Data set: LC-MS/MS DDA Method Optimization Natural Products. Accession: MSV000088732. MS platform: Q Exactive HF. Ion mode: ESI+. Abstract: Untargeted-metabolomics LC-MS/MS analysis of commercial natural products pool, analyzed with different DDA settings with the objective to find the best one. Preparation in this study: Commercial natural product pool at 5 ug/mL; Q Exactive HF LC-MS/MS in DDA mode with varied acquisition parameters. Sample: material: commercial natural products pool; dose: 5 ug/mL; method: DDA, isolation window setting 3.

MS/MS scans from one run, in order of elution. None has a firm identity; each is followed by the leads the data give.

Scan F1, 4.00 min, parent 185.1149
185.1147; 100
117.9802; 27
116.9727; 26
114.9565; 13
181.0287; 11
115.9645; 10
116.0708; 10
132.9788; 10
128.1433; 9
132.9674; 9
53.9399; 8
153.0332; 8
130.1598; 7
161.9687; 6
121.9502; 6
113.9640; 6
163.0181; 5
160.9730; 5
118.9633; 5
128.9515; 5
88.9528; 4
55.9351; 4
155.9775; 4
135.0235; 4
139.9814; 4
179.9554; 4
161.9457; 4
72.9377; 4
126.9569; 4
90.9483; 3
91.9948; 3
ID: Reads as inorganic or metal-containing ion. A better scan would help confirm this.

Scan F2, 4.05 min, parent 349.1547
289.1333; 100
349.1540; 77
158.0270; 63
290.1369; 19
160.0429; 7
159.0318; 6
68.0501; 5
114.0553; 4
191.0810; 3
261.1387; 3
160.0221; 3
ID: Likely formula C21H20N2O3 ([M+H]+, ion C21H21N2O3+).
Peaks:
349.1540 C21H21N2O3+ (precursor)
289.1333 C19H17N2O+ loss of C2H4O2
114.0553 C5H8NO2+
68.0501 C4H6N+
Structure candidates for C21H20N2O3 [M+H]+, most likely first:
CCCc1cc2n(c(=O)c1COC(C)=O)Cc1cc3ccccc3nc1-2, p=6%
COC(=O)C12CCC=C3CCC(=O)N(C=Cc4c1[nH]c1ccccc41)C32, p=5%
CCC(OC(C)=O)c1cc2n(c(=O)c1C)Cc1cc3ccccc3nc1-2 (in silico), p=3%
something else, p=86%

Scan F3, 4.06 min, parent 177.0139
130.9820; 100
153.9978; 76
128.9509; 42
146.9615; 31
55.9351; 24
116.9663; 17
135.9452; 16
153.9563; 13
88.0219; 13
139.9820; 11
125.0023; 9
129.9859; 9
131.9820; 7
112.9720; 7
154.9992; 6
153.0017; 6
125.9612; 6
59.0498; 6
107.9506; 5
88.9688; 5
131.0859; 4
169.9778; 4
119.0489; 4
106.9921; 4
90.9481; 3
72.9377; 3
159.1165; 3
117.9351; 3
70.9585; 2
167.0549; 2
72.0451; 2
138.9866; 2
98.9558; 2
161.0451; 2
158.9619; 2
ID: Reads as inorganic or metal-containing ion.

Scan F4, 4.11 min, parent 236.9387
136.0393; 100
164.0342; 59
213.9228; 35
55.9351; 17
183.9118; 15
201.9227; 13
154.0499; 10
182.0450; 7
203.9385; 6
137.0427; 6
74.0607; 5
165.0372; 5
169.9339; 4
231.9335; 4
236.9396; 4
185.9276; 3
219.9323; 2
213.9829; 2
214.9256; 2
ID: Reads as inorganic or metal-containing ion. A better scan would help confirm this.

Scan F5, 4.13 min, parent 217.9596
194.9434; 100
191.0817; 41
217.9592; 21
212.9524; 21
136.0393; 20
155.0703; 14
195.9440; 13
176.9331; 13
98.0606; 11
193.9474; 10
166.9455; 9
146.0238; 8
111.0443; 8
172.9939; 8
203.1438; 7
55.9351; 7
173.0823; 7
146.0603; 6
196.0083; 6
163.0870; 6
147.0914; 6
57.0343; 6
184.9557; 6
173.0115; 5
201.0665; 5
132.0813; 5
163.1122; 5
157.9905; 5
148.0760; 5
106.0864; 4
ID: Reads as inorganic or metal-containing ion. A better scan would help confirm this.

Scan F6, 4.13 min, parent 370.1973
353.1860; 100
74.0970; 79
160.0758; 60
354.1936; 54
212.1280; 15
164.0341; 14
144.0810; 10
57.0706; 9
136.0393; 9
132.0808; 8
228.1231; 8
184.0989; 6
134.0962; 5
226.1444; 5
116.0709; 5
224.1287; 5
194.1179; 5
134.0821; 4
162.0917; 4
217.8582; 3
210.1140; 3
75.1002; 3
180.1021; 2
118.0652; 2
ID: By mass alone: 164.0341 C8H6NO3+, 144.0810 C10H10N+, 136.0393 C7H6NO2+, 134.0962 C9H12N+, 132.0808 C9H10N+.

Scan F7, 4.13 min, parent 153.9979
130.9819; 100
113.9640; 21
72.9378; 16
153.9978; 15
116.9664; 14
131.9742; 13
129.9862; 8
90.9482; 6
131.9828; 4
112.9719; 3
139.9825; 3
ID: Reads as inorganic or metal-containing ion.

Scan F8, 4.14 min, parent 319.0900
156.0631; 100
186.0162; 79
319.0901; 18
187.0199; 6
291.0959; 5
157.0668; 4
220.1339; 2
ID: Tentatively COC(=O)C(NC(=O)c1cccc(NC=O)c1O)C(C)O (C13H16N2O6, [M+Na]+). Class: Benzene and substituted derivatives.
Peaks:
319.0901 C13H16N2NaO6+ (precursor)
291.0959 C12H16N2NaO5+ loss of CO
186.0162 C8H5NNaO3+ loss of C5H11NO3
156.0631 C5H11NNaO3+ loss of C8H5NO3
Structure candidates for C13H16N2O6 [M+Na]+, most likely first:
COC(=O)C(NC(=O)c1cccc(NC=O)c1O)C(C)O, p=59%
something else, p=41%

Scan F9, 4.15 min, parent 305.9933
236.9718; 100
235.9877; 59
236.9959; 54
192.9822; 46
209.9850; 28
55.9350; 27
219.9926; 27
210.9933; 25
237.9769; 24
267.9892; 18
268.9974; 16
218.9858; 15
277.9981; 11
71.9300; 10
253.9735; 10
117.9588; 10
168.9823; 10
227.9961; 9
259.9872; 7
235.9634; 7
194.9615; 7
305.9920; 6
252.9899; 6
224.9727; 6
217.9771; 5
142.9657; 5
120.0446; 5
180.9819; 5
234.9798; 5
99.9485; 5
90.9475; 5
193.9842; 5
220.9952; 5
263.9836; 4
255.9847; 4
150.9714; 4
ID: Reads as inorganic or metal-containing ion.

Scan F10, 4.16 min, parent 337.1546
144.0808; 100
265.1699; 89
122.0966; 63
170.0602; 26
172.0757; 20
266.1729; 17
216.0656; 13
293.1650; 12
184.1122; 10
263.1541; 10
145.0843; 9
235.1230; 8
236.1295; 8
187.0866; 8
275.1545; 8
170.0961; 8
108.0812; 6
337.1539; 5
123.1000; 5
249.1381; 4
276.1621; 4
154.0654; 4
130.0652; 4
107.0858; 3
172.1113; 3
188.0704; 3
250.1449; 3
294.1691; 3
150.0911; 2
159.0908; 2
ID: Likely formula C20H20N2O3 ([M+H]+, ion C20H21N2O3+).
Peaks:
337.1539 C20H21N2O3+ (precursor)
293.1650 C19H21N2O+ loss of CO2
275.1545 C19H19N2+ loss of CH2O3
265.1699 C18H21N2+ loss of C2O3
263.1541 C18H19N2+ loss of C2H2O3
249.1381 C17H17N2+ loss of C3H4O3
235.1230 C16H15N2+ loss of C4H6O3
216.0656 C12H10NO3+ loss of C8H11N
187.0866 C11H11N2O+ loss of C9H10O2
184.1122 C13H14N+ loss of C7H7NO3
172.0757 C11H10NO+ loss of C9H11NO2
170.0961 C12H12N+ loss of C8H9NO3
170.0602 C11H8NO+ loss of C9H13NO2
144.0808 C10H10N+ loss of C10H11NO3
122.0966 C8H12N+
108.0812 C7H10N+

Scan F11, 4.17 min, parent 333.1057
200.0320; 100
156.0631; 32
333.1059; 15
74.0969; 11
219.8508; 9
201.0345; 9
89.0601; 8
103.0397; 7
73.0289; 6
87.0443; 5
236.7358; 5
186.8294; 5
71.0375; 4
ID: Likely formula C14H18N2O6 ([M+Na]+, ion C14H18N2NaO6+).
Peaks:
333.1059 C14H18N2NaO6+ (precursor)
200.0320 C9H7NNaO3+ loss of C5H11NO3
156.0631 C5H11NNaO3+ loss of C9H7NO3
103.0397 C4H7O3+
89.0601 C4H9O2+
87.0443 C4H7O2+
74.0969 C4H12N+
73.0289 C3H5O2+

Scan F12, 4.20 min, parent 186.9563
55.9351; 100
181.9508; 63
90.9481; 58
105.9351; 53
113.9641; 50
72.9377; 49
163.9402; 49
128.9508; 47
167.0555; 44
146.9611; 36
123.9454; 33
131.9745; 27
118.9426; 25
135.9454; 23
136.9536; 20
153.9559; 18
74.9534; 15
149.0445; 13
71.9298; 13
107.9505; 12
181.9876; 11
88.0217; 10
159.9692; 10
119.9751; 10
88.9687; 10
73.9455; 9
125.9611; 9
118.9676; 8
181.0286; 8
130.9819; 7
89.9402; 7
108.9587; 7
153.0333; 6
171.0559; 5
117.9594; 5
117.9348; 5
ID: Reads as inorganic or metal-containing ion.

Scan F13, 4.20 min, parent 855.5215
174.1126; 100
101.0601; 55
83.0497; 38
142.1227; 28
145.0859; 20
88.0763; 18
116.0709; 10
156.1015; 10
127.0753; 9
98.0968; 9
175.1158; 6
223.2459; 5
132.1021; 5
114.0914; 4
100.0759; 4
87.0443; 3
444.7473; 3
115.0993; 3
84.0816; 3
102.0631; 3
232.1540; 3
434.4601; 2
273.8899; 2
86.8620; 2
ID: [M+H]+ of C44H74N2O14; a weak lead is C=COC1C(O)CC(=O)OC(C)CC=CC=CC(OC2CCC(N(C)C)C(C)O2)C(C)CC(CC=O)C1OC1OC(C)C(OC2CC(C)(O)C(O)C(C)O2)C(N(C)C)C1O or something close to it. Class: Organooxygen compounds.
Peaks:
174.1126 C8H16NO3+
156.1015 C8H14NO2+
145.0859 C7H13O3+
142.1227 C8H16NO+
132.1021 C6H14NO2+
127.0753 C7H11O2+
116.0709 C5H10NO2+
114.0914 C6H12NO+
101.0601 C5H9O2+
98.0968 C6H12N+
88.0763 C4H10NO+
83.0497 C5H7O+
Structure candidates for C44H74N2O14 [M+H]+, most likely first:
C=COC1C(O)CC(=O)OC(C)CC=CC=CC(OC2CCC(N(C)C)C(C)O2)C(C)CC(CC=O)C1OC1OC(C)C(OC2CC(C)(O)C(O)C(C)O2)C(N(C)C)C1O, p=35%
17-Methylenespiramycin, C=C(C=O)C1CC(C)C(OC2CCC(N(C)C)C(C)O2)C=CC=CCC(C)OC(=O)CC(O)C(OC)C1OC1OC(C)C(OC2CC(C)(O)C(O)C(C)O2)C(N(C)C)C1O, p=29%
CC(=O)OC1CC(=O)OC(C)CC=CC=CC(OC2CCC(N(C)C)C(C)O2)C(C)CC(CC=O)C(OC2OC(C)C(OC3CC(C)(O)C(O)C(C)O3)C(N(C)C)C2O)C1, p=3%
something else, p=33%

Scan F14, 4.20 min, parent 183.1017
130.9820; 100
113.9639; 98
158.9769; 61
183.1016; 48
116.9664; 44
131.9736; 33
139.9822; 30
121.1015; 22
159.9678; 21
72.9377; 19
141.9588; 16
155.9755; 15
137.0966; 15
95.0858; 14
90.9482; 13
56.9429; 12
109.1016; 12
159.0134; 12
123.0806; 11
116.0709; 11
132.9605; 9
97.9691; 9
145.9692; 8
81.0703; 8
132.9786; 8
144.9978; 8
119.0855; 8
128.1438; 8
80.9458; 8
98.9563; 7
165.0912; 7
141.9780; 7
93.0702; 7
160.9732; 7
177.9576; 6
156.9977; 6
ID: Best ion formula, uncertain: C10H15O3+. Much of the strong signal is not assigned to this ion.

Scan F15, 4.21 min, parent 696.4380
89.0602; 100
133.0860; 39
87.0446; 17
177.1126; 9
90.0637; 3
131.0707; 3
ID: Likely HO-PEG15-OH, OCCOCCOCCOCCOCCOCCOCCOCCOCCOCCOCCOCCOCCOCCOCCO (C30H62O16, [M+NH4]+). Class: Organooxygen compounds.
Peaks:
177.1126 C8H17O4+ from *CCOCCOCCOCCO
133.0860 C6H13O3+ from *CCOCCOCCO
89.0602 C4H9O2+ from *CCOCCO
87.0446 C4H7O2+
Structure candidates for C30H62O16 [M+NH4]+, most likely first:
HO-PEG15-OH, OCCOCCOCCOCCOCCOCCOCCOCCOCCOCCOCCOCCOCCOCCOCCO, p=89%
something else, p=11%
